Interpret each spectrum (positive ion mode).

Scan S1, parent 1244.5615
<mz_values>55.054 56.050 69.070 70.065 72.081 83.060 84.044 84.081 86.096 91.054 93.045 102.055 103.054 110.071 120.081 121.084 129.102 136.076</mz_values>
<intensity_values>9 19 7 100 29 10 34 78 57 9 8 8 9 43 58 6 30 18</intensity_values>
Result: Low-mass fragments fit 136.076 C8H10NO+, 129.102 C6H13N2O+, 120.081 C8H10N+, 110.071 C5H8N3+, 103.054 C8H7+, 102.055 C4H8NO2+, 93.045 C5H5N2+, 91.054 C7H7+, 86.096 C5H12N+, 84.081 C5H10N+, 84.044 C4H6NO+, 83.060 C4H7N2+, 72.081 C4H10N+, 70.065 C4H8N+, 69.070 C5H9+, 56.050 C3H6N+, 55.054 C4H7+. Commonly read as 136.076 (tyrosine immonium), 120.081 (phenylalanine immonium), 110.071 (histidine immonium), though other structures fit. Formula: undetermined. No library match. Retention 5.1 min.

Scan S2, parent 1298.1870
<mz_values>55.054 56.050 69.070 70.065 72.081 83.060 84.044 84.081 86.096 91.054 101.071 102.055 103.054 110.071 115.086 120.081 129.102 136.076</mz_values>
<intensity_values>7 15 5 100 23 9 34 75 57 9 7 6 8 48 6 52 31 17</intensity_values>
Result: Low-mass fragments fit 136.076 C8H10NO+, 129.102 C6H13N2O+, 120.081 C8H10N+, 115.086 C5H11N2O+, 110.071 C5H8N3+, 103.054 C8H7+, 102.055 C4H8NO2+, 101.071 C4H9N2O+, 91.054 C7H7+, 86.096 C5H12N+, 84.081 C5H10N+, 84.044 C4H6NO+, 83.060 C4H7N2+, 72.081 C4H10N+, 70.065 C4H8N+, 69.070 C5H9+, 56.050 C3H6N+, 55.054 C4H7+. Commonly read as 136.076 (tyrosine immonium), 120.081 (phenylalanine immonium), 110.071 (histidine immonium), though other structures fit. Formula: undetermined. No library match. Retention 5.1 min.

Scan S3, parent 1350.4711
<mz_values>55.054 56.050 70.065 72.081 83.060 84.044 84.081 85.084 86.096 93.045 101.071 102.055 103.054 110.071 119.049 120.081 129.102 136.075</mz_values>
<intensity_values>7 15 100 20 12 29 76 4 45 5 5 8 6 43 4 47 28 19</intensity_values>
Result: Low-mass fragments fit 136.075 C8H10NO+, 129.102 C6H13N2O+, 120.081 C8H10N+, 110.071 C5H8N3+, 103.054 C8H7+, 102.055 C4H8NO2+, 93.045 C5H5N2+, 86.096 C5H12N+, 84.081 C5H10N+, 84.044 C4H6NO+, 83.060 C4H7N2+, 72.081 C4H10N+, 70.065 C4H8N+, 56.050 C3H6N+, 55.054 C4H7+. Commonly read as 136.075 (tyrosine immonium), 120.081 (phenylalanine immonium), 110.071 (histidine immonium), though other structures fit. Formula: undetermined. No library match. Retention 5.1 min.

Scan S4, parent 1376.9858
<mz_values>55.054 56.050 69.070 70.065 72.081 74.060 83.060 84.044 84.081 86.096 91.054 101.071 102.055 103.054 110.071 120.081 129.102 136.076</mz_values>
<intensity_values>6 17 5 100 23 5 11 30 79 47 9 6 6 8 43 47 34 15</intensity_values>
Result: Low-mass fragments fit 136.076 C8H10NO+, 129.102 C6H13N2O+, 120.081 C8H10N+, 110.071 C5H8N3+, 103.054 C8H7+, 102.055 C4H8NO2+, 101.071 C4H9N2O+, 91.054 C7H7+, 86.096 C5H12N+, 84.081 C5H10N+, 84.044 C4H6NO+, 83.060 C4H7N2+, 74.060 C3H8NO+, 72.081 C4H10N+, 70.065 C4H8N+, 69.070 C5H9+, 56.050 C3H6N+, 55.054 C4H7+. Commonly read as 136.076 (tyrosine immonium), 120.081 (phenylalanine immonium), 110.071 (histidine immonium), though other structures fit. Formula: undetermined. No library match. Retention 5.1 min.

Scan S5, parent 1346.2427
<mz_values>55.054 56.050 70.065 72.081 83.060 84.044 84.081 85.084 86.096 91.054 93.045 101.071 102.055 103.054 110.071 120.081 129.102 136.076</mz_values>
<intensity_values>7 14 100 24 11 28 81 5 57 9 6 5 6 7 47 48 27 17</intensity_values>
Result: Low-mass fragments fit 136.076 C8H10NO+, 129.102 C6H13N2O+, 120.081 C8H10N+, 110.071 C5H8N3+, 103.054 C8H7+, 102.055 C4H8NO2+, 101.071 C4H9N2O+, 93.045 C5H5N2+, 91.054 C7H7+, 86.096 C5H12N+, 84.081 C5H10N+, 84.044 C4H6NO+, 83.060 C4H7N2+, 72.081 C4H10N+, 70.065 C4H8N+, 56.050 C3H6N+, 55.054 C4H7+. Commonly read as 136.076 (tyrosine immonium), 120.081 (phenylalanine immonium), 110.071 (histidine immonium), though other structures fit. Formula: undetermined. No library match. Retention 5.1 min.

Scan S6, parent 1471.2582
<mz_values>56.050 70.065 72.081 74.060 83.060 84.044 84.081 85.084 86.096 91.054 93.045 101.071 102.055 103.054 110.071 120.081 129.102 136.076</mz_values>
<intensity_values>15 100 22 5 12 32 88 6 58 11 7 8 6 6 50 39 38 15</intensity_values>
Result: Low-mass fragments fit 136.076 C8H10NO+, 129.102 C6H13N2O+, 120.081 C8H10N+, 110.071 C5H8N3+, 103.054 C8H7+, 102.055 C4H8NO2+, 101.071 C4H9N2O+, 93.045 C5H5N2+, 91.054 C7H7+, 86.096 C5H12N+, 84.081 C5H10N+, 84.044 C4H6NO+, 83.060 C4H7N2+, 74.060 C3H8NO+, 72.081 C4H10N+, 70.065 C4H8N+, 56.050 C3H6N+. Commonly read as 136.076 (tyrosine immonium), 120.081 (phenylalanine immonium), 110.071 (histidine immonium), though other structures fit. Formula: undetermined. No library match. Retention 5.2 min.

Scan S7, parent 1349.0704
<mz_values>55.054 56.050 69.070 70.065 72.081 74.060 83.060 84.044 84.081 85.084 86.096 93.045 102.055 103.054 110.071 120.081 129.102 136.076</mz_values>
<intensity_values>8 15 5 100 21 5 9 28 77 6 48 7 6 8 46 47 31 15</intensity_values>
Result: Low-mass fragments fit 136.076 C8H10NO+, 129.102 C6H13N2O+, 120.081 C8H10N+, 110.071 C5H8N3+, 103.054 C8H7+, 102.055 C4H8NO2+, 93.045 C5H5N2+, 86.096 C5H12N+, 84.081 C5H10N+, 84.044 C4H6NO+, 83.060 C4H7N2+, 74.060 C3H8NO+, 72.081 C4H10N+, 70.065 C4H8N+, 69.070 C5H9+, 56.050 C3H6N+, 55.054 C4H7+. Commonly read as 120.081 (phenylalanine immonium), 110.071 (histidine immonium), 86.096 (leucine or isoleucine immonium), though other structures fit. Formula: undetermined. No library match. Retention 5.2 min.

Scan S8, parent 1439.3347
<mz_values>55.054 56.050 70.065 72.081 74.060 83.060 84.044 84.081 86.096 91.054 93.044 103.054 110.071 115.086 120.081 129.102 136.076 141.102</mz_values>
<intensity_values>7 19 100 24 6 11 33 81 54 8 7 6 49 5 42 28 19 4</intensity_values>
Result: Low-mass fragments fit 136.076 C8H10NO+, 129.102 C6H13N2O+, 120.081 C8H10N+, 110.071 C5H8N3+, 103.054 C8H7+, 93.044 C5H5N2+, 91.054 C7H7+, 86.096 C5H12N+, 84.081 C5H10N+, 84.044 C4H6NO+, 83.060 C4H7N2+, 74.060 C3H8NO+, 72.081 C4H10N+, 70.065 C4H8N+, 56.050 C3H6N+, 55.054 C4H7+. Commonly read as 136.076 (tyrosine immonium), 120.081 (phenylalanine immonium), 110.071 (histidine immonium), though other structures fit. Formula: undetermined. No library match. Retention 5.2 min.

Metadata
Organism or sample type: Mus musculus
MS platform: Q Exactive
Material: blood serum
Extract: 70% methanol
Genotype: Baat knockout
Study: BAAT knockout mouse metabolome
Keywords: Mouse, bile acid, BAAT
